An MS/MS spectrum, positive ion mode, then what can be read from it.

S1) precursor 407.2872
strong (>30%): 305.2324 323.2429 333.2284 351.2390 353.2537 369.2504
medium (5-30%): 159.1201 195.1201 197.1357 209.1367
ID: Best ion formula, uncertain: C23H39N2O4+. The call may need more than this one scan. Some main peaks are unassigned, so the spectrum may be mixed. Retention 4.9 min.

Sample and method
Species: Homo sapiens
Acquired on: maXis
Preparation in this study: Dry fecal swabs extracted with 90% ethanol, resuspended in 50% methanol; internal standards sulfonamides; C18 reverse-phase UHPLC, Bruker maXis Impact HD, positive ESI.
This injection: method: C18 RP-UHPLC, positive ESI, Bruker maXis Impact HD; extract: 90% ethanol, resuspended in 50% methanol; material: feces (swab extract)
Study: feeding study
Keywords: human, fecal, swab wash test
Repository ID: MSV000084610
